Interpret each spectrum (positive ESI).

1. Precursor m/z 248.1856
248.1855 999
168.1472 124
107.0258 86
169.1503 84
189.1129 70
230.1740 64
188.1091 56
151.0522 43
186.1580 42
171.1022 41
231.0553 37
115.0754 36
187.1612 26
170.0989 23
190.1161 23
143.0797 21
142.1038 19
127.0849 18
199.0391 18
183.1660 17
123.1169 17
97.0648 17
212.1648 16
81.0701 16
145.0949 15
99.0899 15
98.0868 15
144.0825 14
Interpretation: Ion formula probably C12H26NO4+. This scan alone may not settle the call. Retention time: 6.7 min.

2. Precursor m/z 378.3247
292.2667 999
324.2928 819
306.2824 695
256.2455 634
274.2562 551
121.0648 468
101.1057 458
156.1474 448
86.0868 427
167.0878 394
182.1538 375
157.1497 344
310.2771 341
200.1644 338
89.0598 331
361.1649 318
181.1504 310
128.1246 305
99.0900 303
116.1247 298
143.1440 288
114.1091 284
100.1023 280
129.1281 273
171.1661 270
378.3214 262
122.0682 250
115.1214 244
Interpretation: Precursor loses 3 H2O to 324.2928. Low-mass fragments fit 121.0648 C8H9O+, 89.0598 C4H9O2+. No confident formula. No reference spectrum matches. Retention time: 6.7 min.

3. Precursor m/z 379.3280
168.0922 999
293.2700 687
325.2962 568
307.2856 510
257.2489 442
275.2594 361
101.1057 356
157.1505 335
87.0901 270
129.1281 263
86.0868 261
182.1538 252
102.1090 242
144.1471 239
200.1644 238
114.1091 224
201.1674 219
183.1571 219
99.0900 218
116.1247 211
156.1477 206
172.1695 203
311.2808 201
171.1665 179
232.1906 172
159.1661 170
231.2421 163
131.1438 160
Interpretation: Precursor loses 3 H2O to 325.2962. Low-mass fragments fit 172.1695 C10H22NO+. No confident formula. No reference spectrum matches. Retention time: 6.7 min.

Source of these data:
Source given for the study: environmental samples
Mass spectrometer: Q Exactive
Study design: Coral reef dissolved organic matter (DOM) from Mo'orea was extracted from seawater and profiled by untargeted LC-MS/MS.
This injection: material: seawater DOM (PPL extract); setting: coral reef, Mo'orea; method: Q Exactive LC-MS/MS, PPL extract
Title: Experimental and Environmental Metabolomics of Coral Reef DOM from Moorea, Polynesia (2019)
